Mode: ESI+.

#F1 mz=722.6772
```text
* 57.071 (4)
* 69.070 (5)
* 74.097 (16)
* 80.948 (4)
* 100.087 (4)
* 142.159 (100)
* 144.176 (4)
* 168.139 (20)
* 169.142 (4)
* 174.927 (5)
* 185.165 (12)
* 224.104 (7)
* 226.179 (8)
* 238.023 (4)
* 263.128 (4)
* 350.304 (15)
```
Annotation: Low-mass fragments fit 168.139 C10H18NO+, 142.159 C9H20N+, 74.097 C4H12N+. Tentative formulas, best first: C44H88N3O4+ (score 0.46, explains 55%). Retention 12.9 min.

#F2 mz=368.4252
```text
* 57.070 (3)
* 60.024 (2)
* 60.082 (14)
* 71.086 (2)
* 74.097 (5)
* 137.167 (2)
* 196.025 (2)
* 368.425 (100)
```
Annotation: Ion C25H54N+, likely [M]+ of C25H54N; structure open. (p = 0.79). Retention 13.3 min.
Ranked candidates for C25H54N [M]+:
- 0.51 docosyl(trimethyl)azanium, CCCCCCCCCCCCCCCCCCCCCC[N+](C)(C)C
- 0.49 none of these
Annotated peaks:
- m/z 57.070 C4H9+
- m/z 60.082 C3H10N+
- m/z 71.086 C5H11+
- m/z 74.097 C4H12N+
- m/z 368.425 precursor

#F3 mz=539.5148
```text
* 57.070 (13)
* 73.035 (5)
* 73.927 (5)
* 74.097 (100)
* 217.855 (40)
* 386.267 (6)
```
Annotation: Low-mass fragments fit 74.097 C4H12N+, 57.070 C4H9+. Retention 12.6 min.

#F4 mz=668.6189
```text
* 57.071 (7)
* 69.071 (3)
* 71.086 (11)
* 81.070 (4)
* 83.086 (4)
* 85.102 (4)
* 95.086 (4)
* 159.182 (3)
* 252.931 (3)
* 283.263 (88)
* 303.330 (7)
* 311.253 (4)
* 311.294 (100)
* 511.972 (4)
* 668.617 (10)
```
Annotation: Composition C41H82NO5+; not identified further. Retention 13.6 min.

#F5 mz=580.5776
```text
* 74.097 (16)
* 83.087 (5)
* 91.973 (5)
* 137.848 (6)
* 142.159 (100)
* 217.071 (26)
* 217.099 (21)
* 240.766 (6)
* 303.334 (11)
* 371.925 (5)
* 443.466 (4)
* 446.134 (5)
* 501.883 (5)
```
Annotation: Low-mass fragments fit 142.159 C9H20N+, 74.097 C4H12N+. Tentative formulas, best first: C36H74N3O2+ (score 0.10, explains 31%). Retention 12.4 min.

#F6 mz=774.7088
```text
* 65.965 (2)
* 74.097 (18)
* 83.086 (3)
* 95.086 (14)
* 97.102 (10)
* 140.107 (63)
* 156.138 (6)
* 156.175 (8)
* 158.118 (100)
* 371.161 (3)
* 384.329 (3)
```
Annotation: Low-mass fragments fit 158.118 C8H16NO2+, 156.175 C10H22N+, 140.107 C8H14NO+, 97.102 C7H13+. Retention 13.7 min.

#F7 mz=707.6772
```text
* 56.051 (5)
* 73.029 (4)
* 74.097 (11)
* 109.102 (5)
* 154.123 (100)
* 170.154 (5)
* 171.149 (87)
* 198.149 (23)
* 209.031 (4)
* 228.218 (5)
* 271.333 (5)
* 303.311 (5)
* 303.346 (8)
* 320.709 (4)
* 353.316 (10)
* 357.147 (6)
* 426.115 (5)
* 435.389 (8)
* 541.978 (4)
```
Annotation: Low-mass fragments fit 109.102 C8H13+, 74.097 C4H12N+. Retention 13.0 min.

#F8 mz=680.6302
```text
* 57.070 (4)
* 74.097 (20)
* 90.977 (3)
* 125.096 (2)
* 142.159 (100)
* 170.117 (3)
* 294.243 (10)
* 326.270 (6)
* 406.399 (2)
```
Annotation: Tentative formulas, best first: C41H82N3O4+ (score 0.50, explains 78%). The first would be C41H81N3O4 as [M+H]+. Under C41H82N3O4+: peaks explained: 326.270 C19H36NO3+, 294.243 C18H32NO2+, 142.159 C9H20N+, 74.097 C4H12N+. Retention 12.4 min.

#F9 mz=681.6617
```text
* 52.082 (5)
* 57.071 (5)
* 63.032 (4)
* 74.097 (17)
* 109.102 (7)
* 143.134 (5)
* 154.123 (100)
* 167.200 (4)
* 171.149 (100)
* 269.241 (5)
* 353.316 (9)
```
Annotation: Low-mass fragments fit 171.149 C9H19N2O+, 154.123 C9H16NO+, 109.102 C8H13+, 74.097 C4H12N+. Tentative formulas, best first: C41H85N4O3+ (score 0.18, explains 63%). Retention 12.6 min.

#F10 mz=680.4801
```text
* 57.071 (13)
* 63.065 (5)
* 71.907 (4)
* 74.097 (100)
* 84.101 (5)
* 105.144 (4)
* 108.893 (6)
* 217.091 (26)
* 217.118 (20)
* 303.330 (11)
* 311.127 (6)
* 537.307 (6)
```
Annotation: Low-mass fragments fit 74.097 C4H12N+, 57.071 C4H9+. Retention 13.4 min.

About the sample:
Source given for the study: environmental samples
Mass spectrometer: Q Exactive
Study design: Marine dissolved organic matter was solid-phase extracted (PPL) from seawater samples collected during the EXPORTS field campaign, including CTD casts and shipboard incubation experiments.
Run details: method: LC-MS/MS positive mode, Q Exactive; material: seawater dissolved organic matter (PPL extract); setting: shipboard incubation experiment
Data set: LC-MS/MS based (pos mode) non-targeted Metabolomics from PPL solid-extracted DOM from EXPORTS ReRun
Keywords: dom, EXPORTS, Marine Metabolomics
